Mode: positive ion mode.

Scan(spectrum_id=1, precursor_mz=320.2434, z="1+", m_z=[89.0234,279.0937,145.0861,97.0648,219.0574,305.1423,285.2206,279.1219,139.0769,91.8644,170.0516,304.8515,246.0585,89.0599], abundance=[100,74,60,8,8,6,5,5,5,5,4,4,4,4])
Best ion formula, uncertain: C16H34NO5+. This ion alone may not settle the call. (p = 0.69). Elutes at 651 s.
Peak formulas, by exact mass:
145.0861 C7H13O3+
97.0648 C6H9O+
89.0234 C3H5O3+

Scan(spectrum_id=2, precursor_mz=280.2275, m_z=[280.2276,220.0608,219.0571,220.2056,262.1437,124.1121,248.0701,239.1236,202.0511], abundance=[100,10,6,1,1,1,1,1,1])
Best ion formula, uncertain: C17H30NO2+. A better scan would help confirm this. Elutes at 339 s.

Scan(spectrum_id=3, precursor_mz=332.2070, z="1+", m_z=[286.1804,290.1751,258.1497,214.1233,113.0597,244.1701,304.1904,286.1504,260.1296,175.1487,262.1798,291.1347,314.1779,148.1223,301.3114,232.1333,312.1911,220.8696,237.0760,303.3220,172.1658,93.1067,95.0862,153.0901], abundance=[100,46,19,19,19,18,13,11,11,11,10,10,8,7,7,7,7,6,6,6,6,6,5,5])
Composition C16H30NO6+; not identified further. A better scan would help confirm this. Elutes at 518 s.

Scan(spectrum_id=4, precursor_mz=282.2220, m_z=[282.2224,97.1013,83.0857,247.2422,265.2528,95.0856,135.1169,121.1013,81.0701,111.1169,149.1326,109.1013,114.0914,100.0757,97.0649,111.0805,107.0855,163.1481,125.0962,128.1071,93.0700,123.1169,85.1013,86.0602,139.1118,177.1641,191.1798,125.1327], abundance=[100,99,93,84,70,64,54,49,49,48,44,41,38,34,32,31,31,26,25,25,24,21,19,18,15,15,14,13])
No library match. Formula: undetermined. By mass alone: 163.1481 C12H19+, 149.1326 C11H17+, 135.1169 C10H15+, 125.1327 C9H17+, 123.1169 C9H15+, 121.1013 C9H13+, 111.1169 C8H15+, 109.1013 C8H13+, 107.0855 C8H11+, 97.1013 C7H13+, 95.0856 C7H11+, 93.0700 C7H9+, 85.1013 C6H13+, 83.0857 C6H11+, 81.0701 C6H9+. Elutes at 675 s.

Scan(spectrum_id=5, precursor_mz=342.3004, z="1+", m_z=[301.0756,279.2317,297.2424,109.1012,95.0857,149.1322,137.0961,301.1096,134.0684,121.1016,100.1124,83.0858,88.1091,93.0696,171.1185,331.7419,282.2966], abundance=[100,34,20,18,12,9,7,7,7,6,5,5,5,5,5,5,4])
Best ion formula, uncertain: C20H40NO3+. Elutes at 616 s.

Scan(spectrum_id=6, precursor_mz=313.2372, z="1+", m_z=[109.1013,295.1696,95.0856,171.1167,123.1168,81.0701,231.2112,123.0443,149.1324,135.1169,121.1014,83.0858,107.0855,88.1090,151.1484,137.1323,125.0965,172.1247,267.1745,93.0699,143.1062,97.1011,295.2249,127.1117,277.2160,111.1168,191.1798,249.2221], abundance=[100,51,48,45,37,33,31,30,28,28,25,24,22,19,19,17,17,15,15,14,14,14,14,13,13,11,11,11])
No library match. Formula: undetermined. Mass differences fit 2 H2O to 277.2160, CH2O2 + H2O to 249.2221. By mass alone: 151.1484 C11H19+, 149.1324 C11H17+, 137.1323 C10H17+, 135.1169 C10H15+, 127.1117 C8H15O+, 125.0965 C8H13O+, 123.1168 C9H15+, 121.1014 C9H13+, 111.1168 C8H15+, 109.1013 C8H13+, 107.0855 C8H11+, 97.1011 C7H13+, 95.0856 C7H11+, 93.0699 C7H9+, 83.0858 C6H11+, 81.0701 C6H9+. Elutes at 580 s.

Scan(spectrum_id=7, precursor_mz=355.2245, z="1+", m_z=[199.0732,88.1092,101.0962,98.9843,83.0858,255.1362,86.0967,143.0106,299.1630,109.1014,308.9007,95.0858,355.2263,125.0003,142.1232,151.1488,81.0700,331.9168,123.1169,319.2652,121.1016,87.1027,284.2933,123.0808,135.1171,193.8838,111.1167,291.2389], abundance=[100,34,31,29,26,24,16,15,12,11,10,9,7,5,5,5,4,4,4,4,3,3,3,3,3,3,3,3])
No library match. Formula: undetermined. Mass differences fit C4H8 to 299.1630. By mass alone: 142.1232 C8H16NO+, 109.1014 C8H13+, 101.0962 C6H13O+, 95.0858 C7H11+, 86.0967 C5H12N+, 83.0858 C6H11+. Elutes at 623 s.

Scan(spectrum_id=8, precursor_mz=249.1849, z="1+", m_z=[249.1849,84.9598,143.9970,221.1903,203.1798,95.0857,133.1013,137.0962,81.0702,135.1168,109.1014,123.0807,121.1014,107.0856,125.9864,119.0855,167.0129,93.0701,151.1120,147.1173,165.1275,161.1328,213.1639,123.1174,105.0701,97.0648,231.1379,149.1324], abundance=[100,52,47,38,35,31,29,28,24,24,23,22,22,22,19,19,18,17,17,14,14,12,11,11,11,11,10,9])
Composition C16H25O2+; not identified further. (p = 0.99). Elutes at 573 s.
Peak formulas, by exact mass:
249.1849 C16H25O2+ precursor
221.1903 C15H25O+ (CO lost)
213.1639 C16H21+ (2 H2O lost)
203.1798 C15H23+ (CH2O2 lost)
165.1275 C11H17O+ (C5H8O lost)
161.1328 C12H17+ (C4H8O2 lost)
151.1120 C10H15O+ (C6H10O lost)
149.1324 C11H17+
147.1173 C11H15+
137.0962 C9H13O+
135.1168 C10H15+
133.1013 C10H13+
123.1174 C9H15+
123.0807 C8H11O+
121.1014 C9H13+
119.0855 C9H11+
109.1014 C8H13+
107.0856 C8H11+
105.0701 C8H9+
97.0648 C6H9O+
95.0857 C7H11+
93.0701 C7H9+
81.0702 C6H9+

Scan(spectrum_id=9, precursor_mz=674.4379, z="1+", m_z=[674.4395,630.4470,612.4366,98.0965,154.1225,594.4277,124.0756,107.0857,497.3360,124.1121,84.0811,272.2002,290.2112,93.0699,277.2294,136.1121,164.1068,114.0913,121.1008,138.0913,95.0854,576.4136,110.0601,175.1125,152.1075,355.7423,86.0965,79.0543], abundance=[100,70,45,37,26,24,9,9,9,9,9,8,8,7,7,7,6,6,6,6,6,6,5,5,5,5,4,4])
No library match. Formula candidates: C37H60N3O8+ 0.43. Mass differences fit CO2 to 630.4470. By mass alone: 164.1068 C10H14NO+, 154.1225 C9H16NO+, 152.1075 C9H14NO+, 138.0913 C8H12NO+, 136.1121 C9H14N+, 124.1121 C8H14N+, 124.0756 C7H10NO+, 121.1008 C9H13+, 114.0913 C6H12NO+, 110.0601 C6H8NO+, 107.0857 C8H11+, 98.0965 C6H12N+, 95.0854 C7H11+, 93.0699 C7H9+, 86.0965 C5H12N+, 84.0811 C5H10N+, 79.0543 C6H7+. Elutes at 466 s.

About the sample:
Source given for the study: environmental samples
MS platform: Q Exactive
Extract: solid phase extraction (PPL), methanol
Material: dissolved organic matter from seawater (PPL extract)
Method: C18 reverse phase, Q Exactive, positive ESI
Project: Lab ETNP 2017 and 2018
